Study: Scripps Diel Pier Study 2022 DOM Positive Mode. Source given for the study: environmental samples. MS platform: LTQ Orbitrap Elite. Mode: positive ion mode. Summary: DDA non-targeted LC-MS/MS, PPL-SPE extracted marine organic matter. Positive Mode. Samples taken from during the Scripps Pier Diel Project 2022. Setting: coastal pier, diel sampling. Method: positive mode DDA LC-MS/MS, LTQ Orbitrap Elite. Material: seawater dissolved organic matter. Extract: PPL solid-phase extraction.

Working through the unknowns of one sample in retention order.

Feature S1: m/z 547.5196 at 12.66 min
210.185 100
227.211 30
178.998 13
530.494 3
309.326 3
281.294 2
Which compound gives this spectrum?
Candidate ion formulas, none certain: C35H67N2O2+ 0.91. The first would be C35H66N2O2 as [M+H]+. If C35H67N2O2+: main product ions: 227.211 C13H27N2O+, 210.185 C13H24NO+.

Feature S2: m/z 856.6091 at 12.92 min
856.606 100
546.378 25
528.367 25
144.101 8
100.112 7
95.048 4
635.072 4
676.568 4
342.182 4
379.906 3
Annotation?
Low-mass fragments fit 144.101 C7H14NO2+, 100.112 C6H14N+, 95.048 C6H7O+.

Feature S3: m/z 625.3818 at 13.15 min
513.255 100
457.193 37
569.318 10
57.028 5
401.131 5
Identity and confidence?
Candidate ion formulas, none certain: C48H49+ 0.24. Mass differences fit C4H8 to 569.318.

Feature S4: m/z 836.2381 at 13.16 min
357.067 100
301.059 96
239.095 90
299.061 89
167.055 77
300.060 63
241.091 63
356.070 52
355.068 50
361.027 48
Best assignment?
No annotation.

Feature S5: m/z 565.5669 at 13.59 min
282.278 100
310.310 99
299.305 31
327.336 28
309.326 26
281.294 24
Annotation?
Likely N-[2-(hexadecanoylamino)ethyl]octadecanamide, CCCCCCCCCCCCCCCCCC(=O)NCCNC(=O)CCCCCCCCCCCCCCC or a close isomer (C36H72N2O2, [M+H]+). Class: Fatty Acyls.
Fragment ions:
- 281.294: C18H37N2+
- 282.278: C18H36NO+
- 299.305: C18H39N2O+
- 309.326: C20H41N2+
- 310.310: C20H40NO+
- 327.336: C20H43N2O+
Candidates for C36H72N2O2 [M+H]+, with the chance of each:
- N-[2-(hexadecanoylamino)ethyl]octadecanamide, CCCCCCCCCCCCCCCCCC(=O)NCCNC(=O)CCCCCCCCCCCCCCC 0.73
- something else 0.27

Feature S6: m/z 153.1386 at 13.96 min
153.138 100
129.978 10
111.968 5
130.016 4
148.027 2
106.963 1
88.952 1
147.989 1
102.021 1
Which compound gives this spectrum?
Likely inorganic or metal-containing ion. This scan alone may not settle the call.

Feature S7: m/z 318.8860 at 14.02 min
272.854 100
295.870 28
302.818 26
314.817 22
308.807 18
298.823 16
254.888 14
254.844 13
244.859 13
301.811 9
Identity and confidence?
Likely inorganic or metal-containing ion.

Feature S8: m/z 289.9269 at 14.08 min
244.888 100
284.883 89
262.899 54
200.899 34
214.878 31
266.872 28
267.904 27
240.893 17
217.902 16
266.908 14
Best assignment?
Likely inorganic or metal-containing ion.

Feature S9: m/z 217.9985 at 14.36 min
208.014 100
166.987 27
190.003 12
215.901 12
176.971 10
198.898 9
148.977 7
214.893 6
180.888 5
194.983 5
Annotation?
Likely inorganic or metal-containing ion.

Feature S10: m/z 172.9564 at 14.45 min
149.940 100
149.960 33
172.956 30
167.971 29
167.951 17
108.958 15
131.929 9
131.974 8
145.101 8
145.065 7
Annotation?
Likely inorganic or metal-containing ion.

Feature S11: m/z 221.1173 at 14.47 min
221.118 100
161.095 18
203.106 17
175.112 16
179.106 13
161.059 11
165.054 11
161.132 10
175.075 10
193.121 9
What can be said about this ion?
C13H17O3+; most likely C13H16O3 as [M+H]+. No structure assigned.
Fragment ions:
- 161.059: C10H9O2+ (loss of C3H8O)
- 161.095: C11H13O+ (loss of C2H4O2)
- 165.054: C9H9O3+ (loss of C4H8)
- 175.075: C11H11O2+ (loss of C2H6O)
- 175.112: C12H15O+ (loss of CH2O2)
- 179.106: C11H15O2+ (loss of C2H2O)
- 203.106: C13H15O2+ (loss of H2O)
- 221.118: precursor

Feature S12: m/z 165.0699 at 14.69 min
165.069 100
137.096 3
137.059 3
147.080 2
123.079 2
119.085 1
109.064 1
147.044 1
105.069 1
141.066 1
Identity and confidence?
No confident match or formula.

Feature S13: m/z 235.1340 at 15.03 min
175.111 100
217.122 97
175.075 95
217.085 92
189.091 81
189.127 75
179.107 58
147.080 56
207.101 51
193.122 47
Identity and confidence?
Mass differences fit H2O to 217.122, CH2O2 to 189.127, C2H6O to 189.091.

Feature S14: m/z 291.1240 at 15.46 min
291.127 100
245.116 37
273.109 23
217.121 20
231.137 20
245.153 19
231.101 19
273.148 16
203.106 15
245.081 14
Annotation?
Mass differences fit C2H4O2 to 231.101.

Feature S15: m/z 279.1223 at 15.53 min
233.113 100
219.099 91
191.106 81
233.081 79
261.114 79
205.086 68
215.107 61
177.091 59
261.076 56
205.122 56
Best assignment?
Ion formula C15H19O5+; adduct and structure open.
Fragment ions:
- 177.091: C11H13O2+
- 191.106: C12H15O2+ (loss of C3H4O3)
- 205.086: C12H13O3+ (loss of C3H6O2)
- 205.122: C13H17O2+ (loss of C2H2O3)
- 215.107: C14H15O2+ (loss of CH2O2 + H2O)
